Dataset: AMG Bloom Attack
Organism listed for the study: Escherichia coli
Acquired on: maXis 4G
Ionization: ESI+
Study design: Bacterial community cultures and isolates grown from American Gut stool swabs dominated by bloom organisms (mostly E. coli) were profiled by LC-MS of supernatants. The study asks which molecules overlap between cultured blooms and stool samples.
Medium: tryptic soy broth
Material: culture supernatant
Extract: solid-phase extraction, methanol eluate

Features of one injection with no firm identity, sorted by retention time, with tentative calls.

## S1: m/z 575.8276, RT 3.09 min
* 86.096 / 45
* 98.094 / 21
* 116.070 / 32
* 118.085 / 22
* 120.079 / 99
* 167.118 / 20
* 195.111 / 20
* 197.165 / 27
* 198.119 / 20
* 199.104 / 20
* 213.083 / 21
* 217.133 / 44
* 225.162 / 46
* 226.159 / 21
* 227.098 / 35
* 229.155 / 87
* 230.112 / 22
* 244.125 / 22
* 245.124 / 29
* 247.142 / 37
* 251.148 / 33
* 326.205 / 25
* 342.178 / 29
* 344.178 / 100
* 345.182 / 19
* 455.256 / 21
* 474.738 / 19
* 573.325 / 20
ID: Small ions: 118.085 C5H12NO2+, 116.070 C5H10NO2+, 86.096 C5H12N+. Possible markers: 86.096 (leucine or isoleucine immonium).

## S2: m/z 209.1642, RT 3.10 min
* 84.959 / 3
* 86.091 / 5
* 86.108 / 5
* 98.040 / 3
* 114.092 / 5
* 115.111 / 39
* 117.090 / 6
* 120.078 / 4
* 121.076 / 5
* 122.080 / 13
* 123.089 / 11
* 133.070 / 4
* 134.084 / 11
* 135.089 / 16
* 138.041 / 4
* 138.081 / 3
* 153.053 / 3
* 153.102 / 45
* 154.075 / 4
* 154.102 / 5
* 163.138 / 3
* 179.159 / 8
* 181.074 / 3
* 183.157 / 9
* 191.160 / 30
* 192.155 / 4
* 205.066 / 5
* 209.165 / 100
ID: C12H21N2O+; most likely C12H20N2O as [M+H]+. No structure assigned. A better scan would help confirm this. (p = 0.89).
Peaks:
- 114.092 C6H12NO+
- 115.111 C7H15O+
- 121.076 C7H9N2+
- 153.102 C8H13N2O+
- 209.165 precursor
Candidates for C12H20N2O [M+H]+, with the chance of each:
- [4-[butyl(methyl)amino]-6-methyl-3-pyridinyl]methanol, CCCCN(C)c1cc(C)ncc1CO 0.09
- Cc1cc(N(C)CC(C)C)c(CO)cn1 0.09
- something else 0.82

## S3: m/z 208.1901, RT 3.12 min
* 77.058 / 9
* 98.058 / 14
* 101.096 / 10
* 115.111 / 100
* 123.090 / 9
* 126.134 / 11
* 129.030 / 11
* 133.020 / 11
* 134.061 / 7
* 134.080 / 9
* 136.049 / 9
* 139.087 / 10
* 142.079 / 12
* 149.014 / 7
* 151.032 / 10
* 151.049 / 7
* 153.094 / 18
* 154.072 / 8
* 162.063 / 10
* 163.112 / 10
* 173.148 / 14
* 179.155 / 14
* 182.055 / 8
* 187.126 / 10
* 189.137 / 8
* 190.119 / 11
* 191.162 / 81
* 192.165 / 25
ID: C10H26NO3+; most likely C10H22O3 as [M+NH4]+. No structure assigned. Likely class: Organooxygen compounds. A better scan would help confirm this. (p = 0.81).
Peaks:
- 101.096 C6H13O+
- 115.111 C7H15O+
- 191.162 C10H23O3+
Candidates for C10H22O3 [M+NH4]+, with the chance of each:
- 1-(1-butoxypropan-2-yloxy)propan-2-ol, CCCCOCC(C)OCC(C)O 0.12
- something else 0.88

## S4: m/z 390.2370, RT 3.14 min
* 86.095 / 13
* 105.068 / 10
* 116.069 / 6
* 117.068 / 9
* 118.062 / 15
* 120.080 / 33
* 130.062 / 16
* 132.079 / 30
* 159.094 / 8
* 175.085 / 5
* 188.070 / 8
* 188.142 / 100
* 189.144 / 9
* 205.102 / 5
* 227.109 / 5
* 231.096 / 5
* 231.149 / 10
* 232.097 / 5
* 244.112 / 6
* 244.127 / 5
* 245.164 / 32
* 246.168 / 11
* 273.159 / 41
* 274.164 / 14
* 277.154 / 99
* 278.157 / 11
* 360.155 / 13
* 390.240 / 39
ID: Tentative composition C21H32N3O4+. (p = 0.78).
Peaks:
- 86.095 C5H12N+
- 105.068 C8H9+
- 116.069 C5H10NO2+
- 117.068 C9H9+
- 120.080 C8H10N+
- 130.062 C4H8N3O2+
- 132.079 C9H10N+
- 175.085 C10H11N2O+
- 188.070 C11H10NO2+
- 188.142 C13H18N+
- 205.102 C16H13+
- 231.149 C14H19N2O+
- 232.097 C13H14NO3+
- 244.112 C18H14N+
- 244.127 C10H18N3O4+
- 245.164 C15H21N2O+
- 273.159 C16H21N2O2+
- 277.154 C15H21N2O3+
- 390.240 precursor

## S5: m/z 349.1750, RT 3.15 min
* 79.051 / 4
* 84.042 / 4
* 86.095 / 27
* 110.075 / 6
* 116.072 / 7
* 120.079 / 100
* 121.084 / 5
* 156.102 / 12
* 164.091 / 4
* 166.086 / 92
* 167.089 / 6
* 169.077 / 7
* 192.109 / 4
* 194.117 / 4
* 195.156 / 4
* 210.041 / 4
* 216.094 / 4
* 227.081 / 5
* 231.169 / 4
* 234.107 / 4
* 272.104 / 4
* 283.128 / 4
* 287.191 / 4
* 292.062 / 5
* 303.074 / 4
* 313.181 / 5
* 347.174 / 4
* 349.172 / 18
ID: C18H25N2O5+; most likely C18H24N2O5 as [M+H]+. No structure assigned. Likely class: Carboxylic acids and derivatives. (p = 0.83).
Peaks:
- 86.095 C5H12N+
- 116.072 C5H10NO2+
- 120.079 C8H10N+
- 156.102 C8H14NO2+
- 166.086 C9H12NO2+
- 169.077 C11H9N2+
- 194.117 C11H16NO2+
- 349.172 precursor

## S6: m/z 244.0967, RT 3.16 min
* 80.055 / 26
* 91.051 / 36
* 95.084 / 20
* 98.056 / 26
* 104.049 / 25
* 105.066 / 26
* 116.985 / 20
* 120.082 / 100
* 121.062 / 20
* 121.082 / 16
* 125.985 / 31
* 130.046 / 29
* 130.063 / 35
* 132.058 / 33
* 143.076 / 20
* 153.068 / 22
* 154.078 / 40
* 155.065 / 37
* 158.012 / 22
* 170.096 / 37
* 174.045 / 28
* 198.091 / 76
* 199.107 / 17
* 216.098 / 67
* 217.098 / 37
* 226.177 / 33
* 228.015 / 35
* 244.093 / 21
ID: Tentative composition C14H14NO3+.

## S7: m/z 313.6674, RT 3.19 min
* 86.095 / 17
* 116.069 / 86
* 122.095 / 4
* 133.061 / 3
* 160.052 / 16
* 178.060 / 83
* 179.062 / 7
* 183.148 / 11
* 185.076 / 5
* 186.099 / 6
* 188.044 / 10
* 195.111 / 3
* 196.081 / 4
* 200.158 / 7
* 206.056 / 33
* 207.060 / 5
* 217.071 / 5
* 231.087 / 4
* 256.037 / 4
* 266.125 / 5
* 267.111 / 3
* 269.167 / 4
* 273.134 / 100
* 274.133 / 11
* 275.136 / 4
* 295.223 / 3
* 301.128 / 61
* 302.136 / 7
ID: Small ions: 86.095 C5H12N+. Possible markers: 86.095 (leucine or isoleucine immonium).

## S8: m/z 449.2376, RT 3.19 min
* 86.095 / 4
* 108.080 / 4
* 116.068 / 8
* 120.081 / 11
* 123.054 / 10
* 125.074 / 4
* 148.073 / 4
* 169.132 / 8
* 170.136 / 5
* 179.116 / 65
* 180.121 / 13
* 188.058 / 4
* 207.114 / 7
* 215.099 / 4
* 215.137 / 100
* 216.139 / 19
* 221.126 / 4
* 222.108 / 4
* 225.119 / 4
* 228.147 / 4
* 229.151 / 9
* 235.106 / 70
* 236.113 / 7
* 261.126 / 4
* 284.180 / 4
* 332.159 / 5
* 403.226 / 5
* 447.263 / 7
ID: C22H33N4O6+; most likely C22H32N4O6 as [M+H]+. No structure assigned. (p = 0.78).
Peaks:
- 86.095 C5H12N+
- 108.080 C7H10N+
- 120.081 C8H10N+
- 123.054 C6H7N2O+
- 169.132 C9H17N2O+
- 179.116 C10H15N2O+
- 215.137 C10H19N2O3+
- 222.108 C7H16N3O5+
- 225.119 C6H17N4O5+
- 235.106 C12H15N2O3+
- 261.126 C19H17O+
- 332.159 C17H22N3O4+

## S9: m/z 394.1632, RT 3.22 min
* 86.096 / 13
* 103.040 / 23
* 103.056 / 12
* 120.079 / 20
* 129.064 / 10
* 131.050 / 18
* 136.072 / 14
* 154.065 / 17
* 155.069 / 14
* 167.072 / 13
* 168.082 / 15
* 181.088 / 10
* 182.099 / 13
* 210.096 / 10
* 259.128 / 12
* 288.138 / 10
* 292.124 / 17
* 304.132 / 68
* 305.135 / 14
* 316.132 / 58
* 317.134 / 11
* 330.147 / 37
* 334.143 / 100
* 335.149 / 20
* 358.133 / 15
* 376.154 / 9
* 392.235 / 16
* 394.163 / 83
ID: Tentative composition C23H24NO5+. A better scan would help confirm this. (p = 0.65).
Peaks:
- 86.096 C5H12N+
- 103.040 C4H7O3+
- 120.079 C8H10N+
- 131.050 C9H7O+
- 154.065 C11H8N+
- 155.069 C8H11O3+
- 168.082 C12H10N+
- 288.138 C20H18NO+
- 304.132 C20H18NO2+
- 316.132 C21H18NO2+
- 330.147 C22H20NO2+
- 334.143 C21H20NO3+
- 376.154 C23H22NO4+
- 394.163 precursor

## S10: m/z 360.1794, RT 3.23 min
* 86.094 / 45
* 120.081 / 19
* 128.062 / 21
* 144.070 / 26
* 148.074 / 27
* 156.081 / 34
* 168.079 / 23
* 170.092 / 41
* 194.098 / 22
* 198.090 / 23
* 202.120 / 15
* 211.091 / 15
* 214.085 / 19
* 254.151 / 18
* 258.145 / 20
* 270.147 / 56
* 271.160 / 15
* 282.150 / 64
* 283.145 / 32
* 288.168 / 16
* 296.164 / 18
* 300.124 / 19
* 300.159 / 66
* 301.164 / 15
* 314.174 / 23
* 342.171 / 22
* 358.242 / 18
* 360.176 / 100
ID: Tentative composition C20H26NO5+. (p = 0.79).
Peaks:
- 120.081 C8H10N+
- 148.074 C9H10NO+
- 156.081 C11H10N+
- 168.079 C12H10N+
- 194.098 C14H12N+
- 198.090 C13H12NO+
- 214.085 C13H12NO2+
- 270.147 C17H20NO2+
- 282.150 C18H20NO2+
- 296.164 C19H22NO2+
- 300.124 C17H18NO4+
- 300.159 C18H22NO3+
- 314.174 C19H24NO3+
- 342.171 C20H24NO4+

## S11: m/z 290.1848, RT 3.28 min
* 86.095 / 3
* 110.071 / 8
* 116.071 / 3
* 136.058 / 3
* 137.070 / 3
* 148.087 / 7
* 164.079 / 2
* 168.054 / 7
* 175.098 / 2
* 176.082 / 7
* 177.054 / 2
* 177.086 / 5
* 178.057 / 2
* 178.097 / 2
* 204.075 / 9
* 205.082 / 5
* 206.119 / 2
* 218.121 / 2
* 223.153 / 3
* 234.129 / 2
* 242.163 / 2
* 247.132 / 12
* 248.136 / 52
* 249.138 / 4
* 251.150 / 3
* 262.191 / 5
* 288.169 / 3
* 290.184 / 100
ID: Tentative composition C16H24N3O2+. A better scan would help confirm this. (p = 0.71).
Peaks:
- 86.095 C5H12N+
- 110.071 C5H8N3+
- 116.071 C5H10NO2+
- 137.070 C7H9N2O+
- 148.087 C8H10N3+
- 176.082 C9H10N3O+
- 204.075 C10H10N3O2+
- 242.163 C15H20N3+
- 248.136 C13H18N3O2+
- 262.191 C15H24N3O+
- 290.184 precursor

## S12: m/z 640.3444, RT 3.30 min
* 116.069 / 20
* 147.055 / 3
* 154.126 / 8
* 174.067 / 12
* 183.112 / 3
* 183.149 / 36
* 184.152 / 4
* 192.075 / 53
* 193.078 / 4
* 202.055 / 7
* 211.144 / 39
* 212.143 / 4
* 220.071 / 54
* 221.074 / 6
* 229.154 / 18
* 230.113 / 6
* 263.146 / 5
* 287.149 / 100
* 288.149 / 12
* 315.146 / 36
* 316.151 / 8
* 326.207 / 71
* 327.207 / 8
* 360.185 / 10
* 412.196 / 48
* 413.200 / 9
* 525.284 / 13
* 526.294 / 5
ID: C32H46N7O7+; most likely C32H45N7O7 as [M+H]+. No structure assigned. Likely class: Carboxylic acids and derivatives. (p = 0.80).
Peaks:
- 174.067 C9H8N3O+
- 183.149 C10H19N2O+
- 192.075 C9H10N3O2+
- 202.055 C5H8N5O4+
- 211.144 C11H19N2O2+
- 212.143 C15H18N+
- 220.071 C10H10N3O3+
- 229.154 C11H21N2O3+
- 360.185 C14H26N5O6+

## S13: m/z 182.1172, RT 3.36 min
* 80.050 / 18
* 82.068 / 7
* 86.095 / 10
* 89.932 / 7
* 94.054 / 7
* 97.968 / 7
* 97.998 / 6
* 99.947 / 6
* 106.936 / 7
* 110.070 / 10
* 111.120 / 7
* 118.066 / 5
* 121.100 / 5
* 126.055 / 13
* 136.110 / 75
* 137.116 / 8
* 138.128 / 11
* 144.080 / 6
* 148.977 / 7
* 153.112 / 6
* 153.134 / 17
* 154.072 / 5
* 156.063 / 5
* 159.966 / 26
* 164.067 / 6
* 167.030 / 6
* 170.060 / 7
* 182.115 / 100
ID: Neutral losses: CO2 to 138.128, C4H8 to 126.055. Small ions: 138.128 C9H16N+, 86.095 C5H12N+, 80.050 C5H6N+.

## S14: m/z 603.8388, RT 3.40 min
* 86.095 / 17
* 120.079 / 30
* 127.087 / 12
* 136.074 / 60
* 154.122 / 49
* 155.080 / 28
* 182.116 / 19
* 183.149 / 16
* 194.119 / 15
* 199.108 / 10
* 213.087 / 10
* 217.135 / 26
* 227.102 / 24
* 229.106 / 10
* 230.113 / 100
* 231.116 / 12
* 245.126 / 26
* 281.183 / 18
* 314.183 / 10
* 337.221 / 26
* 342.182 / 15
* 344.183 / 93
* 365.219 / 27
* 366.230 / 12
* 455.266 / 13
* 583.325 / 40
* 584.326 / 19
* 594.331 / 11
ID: Small ions: 86.095 C5H12N+. Possible markers: 86.095 (leucine or isoleucine immonium).

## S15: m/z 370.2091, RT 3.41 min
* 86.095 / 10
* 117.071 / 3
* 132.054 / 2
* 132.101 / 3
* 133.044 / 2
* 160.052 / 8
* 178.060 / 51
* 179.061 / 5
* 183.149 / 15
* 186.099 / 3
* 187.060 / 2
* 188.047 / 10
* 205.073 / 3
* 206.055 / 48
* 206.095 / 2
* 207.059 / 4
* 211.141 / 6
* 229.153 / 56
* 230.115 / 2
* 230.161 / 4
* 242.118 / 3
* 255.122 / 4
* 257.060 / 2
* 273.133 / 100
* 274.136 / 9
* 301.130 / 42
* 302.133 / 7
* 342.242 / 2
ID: Small ions: 86.095 C5H12N+.

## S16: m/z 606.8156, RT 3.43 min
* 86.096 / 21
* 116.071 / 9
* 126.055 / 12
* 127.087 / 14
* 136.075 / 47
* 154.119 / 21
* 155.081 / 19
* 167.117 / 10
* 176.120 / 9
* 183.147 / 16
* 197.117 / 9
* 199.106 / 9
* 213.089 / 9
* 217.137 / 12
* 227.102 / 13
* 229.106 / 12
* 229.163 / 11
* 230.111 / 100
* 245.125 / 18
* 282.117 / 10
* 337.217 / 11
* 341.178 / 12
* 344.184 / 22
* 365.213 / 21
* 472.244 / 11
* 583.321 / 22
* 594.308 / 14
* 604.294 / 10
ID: Small ions: 116.071 C5H10NO2+, 86.096 C5H12N+. Possible markers: 86.096 (leucine or isoleucine immonium).

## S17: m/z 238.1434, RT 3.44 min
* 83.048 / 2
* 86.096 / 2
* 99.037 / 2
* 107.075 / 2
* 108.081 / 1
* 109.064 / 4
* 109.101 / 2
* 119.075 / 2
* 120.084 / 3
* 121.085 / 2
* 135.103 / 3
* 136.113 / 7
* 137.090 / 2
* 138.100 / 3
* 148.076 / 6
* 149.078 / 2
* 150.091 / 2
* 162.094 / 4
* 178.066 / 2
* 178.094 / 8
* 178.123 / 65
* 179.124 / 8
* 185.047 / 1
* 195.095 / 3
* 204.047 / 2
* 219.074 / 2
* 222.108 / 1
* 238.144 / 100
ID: C13H20NO3+; most likely C13H19NO3 as [M+H]+. No structure assigned. (p = 0.72).
Peaks:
- 109.064 C7H9O+
- 136.113 C9H14N+
- 148.076 C9H10NO+
- 178.123 C11H16NO+
- 238.144 precursor

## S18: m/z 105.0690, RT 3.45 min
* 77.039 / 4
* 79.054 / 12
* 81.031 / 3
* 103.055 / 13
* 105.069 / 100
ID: The ion is C8H9+.

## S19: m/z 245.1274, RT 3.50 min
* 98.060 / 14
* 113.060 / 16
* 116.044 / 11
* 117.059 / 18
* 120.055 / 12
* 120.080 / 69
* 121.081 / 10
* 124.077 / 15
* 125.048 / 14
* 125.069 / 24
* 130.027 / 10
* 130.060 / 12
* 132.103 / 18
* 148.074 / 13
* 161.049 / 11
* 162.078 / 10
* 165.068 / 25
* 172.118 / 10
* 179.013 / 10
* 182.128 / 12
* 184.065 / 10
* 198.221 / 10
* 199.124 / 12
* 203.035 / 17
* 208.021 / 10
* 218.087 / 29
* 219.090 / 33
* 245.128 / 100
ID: Tentative composition C14H17N2O2+. A better scan would help confirm this.
